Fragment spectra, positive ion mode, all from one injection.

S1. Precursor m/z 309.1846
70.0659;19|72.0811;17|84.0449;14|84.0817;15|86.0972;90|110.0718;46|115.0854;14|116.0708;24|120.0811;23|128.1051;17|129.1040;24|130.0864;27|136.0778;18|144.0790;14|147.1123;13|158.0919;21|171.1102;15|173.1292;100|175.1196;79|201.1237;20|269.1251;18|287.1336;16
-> Low-mass fragments fit 147.1123 C6H15N2O2+, 129.1040 C6H13N2O+, 120.0811 C8H10N+, 116.0708 C5H10NO2+, 115.0854 C5H11N2O+, 86.0972 C5H12N+, 84.0817 C5H10N+, 84.0449 C4H6NO+, 72.0811 C4H10N+, 70.0659 C4H8N+. Commonly read as 120.0811 (phenylalanine immonium), 86.0972 (leucine or isoleucine immonium), 84.0817 (lysine or pipecolate immonium), though other structures fit. No confident formula. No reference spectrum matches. Retention time: 2.5 min.

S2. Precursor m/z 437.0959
162.0554;19 (C9H8NO2+)|163.0589;3|190.0500;1|202.0185;2|208.0611;7 (C10H10NO4+)|209.0649;1|230.0429;100 (C10H9NNaO4+)|231.0462;13|232.0481;1|246.0075;6|264.0186;6|282.0291;6|300.0397;1
-> Best ion formula, uncertain: C20H18N2NaO8+. Retention time: 2.3 min.

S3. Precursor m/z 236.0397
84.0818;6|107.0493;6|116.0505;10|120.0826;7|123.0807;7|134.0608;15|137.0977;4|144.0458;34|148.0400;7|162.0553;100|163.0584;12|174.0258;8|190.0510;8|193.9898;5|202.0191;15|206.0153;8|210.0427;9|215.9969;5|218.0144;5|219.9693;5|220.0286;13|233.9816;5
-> Low-mass fragments fit 116.0505 C8H6N+. Candidate ion formulas, none certain: C11H10NO3S+ 0.12. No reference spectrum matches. Retention time: 2.4 min.

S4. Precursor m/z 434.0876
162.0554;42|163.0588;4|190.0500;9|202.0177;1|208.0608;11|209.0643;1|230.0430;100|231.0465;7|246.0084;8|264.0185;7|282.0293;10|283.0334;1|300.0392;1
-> Candidate ion formulas, none certain: C15H20N3O10S+ 0.25. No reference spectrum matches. Retention time: 2.4 min.

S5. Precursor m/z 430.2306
70.0651;18 (C4H8N+)|86.0970;19 (C5H12N+)|102.0568;15|110.0714;51 (C5H8N3+)|115.0506;13 (C4H7N2O2+)|129.1022;31 (C6H13N2O+)|136.0755;24 (C8H10NO+)|143.1182;17 (C7H15N2O+)|147.1125;23 (C6H15N2O2+)|157.0617;22 (C6H9N2O3+)|157.1353;14 (C8H17N2O+)|159.0917;12 (C10H11N2+)|169.0970;15 (C8H13N2O2+)|173.1270;17|187.1079;12 (C8H15N2O3+)|195.0799;18 (C14H11O+)|201.0857;15|202.0811;13 (C7H12N3O4+)|214.1147;14|229.1547;100 (C11H21N2O3+)|230.1584;15|273.1360;20
-> C18H32N5O7+; most likely C18H31N5O7 as [M+H]+. No structure assigned. Retention time: 2.5 min.

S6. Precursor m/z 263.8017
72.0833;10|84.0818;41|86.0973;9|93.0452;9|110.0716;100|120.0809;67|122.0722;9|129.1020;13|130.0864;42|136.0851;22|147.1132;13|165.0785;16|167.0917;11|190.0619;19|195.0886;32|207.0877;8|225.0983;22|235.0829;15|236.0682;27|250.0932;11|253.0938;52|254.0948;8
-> No confident formula. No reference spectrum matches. Retention time: 2.5 min.

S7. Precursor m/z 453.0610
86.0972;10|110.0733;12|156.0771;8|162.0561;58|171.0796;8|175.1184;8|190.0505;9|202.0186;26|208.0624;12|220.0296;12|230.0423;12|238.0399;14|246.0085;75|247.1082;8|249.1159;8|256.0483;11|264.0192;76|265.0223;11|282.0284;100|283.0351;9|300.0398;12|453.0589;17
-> Low-mass fragments fit 86.0972 C5H12N+. Candidate ion formulas, none certain: C18H17N2O10S+ 0.27. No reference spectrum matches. Retention time: 2.4 min.

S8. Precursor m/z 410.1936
72.0813;11 (C4H10N+)|84.0824;5 (C5H10N+)|86.0965;5 (C5H12N+)|102.0557;11 (C4H8NO2+)|120.0815;7 (C8H10N+)|129.1031;5 (C6H13N2O+)|130.0864;4 (C6H12NO2+)|136.0762;19 (C8H10NO+)|137.0798;4|147.1116;5|162.0555;100 (C9H8NO2+)|165.0564;6 (C9H9O3+)|166.0867;4|173.1285;8 (C8H17N2O2+)|182.0833;19 (C9H12NO3+)|190.0521;15 (C10H8NO3+)|201.1246;20 (C9H17N2O3+)|202.1272;4|208.0618;20 (C10H10NO4+)|229.1204;9 (C10H17N2O4+)|247.1089;16 (C13H15N2O3+)|293.1148;12 (C14H17N2O5+)
-> [M+H]+ of C19H27N3O7; a weak lead is Glu-Val-Tyr, CC(C)C(NC(=O)C(N)CCC(=O)O)C(=O)NC(Cc1ccc(O)cc1)C(=O)O or something close to it. A better scan would help confirm this. Retention time: 2.4 min.
Candidates for C19H27N3O7 [M+H]+, with the chance of each: 7% Glu-Val-Tyr, CC(C)C(NC(=O)C(N)CCC(=O)O)C(=O)NC(Cc1ccc(O)cc1)C(=O)O | 5% Val-Glu-Tyr, CC(C)C(N)C(=O)NC(CCC(=O)O)C(=O)NC(Cc1ccc(O)cc1)C(=O)O | 88% none of these

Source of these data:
Source: Mus musculus
Mass spectrometer: maXis
Preparation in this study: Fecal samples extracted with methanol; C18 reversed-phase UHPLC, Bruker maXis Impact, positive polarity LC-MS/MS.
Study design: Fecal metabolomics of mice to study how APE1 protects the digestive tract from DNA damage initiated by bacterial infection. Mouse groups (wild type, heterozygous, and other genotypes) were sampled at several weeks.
Material: feces
Method: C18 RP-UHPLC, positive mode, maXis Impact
Extract: methanol
Data set: SEED Mouse Fecal
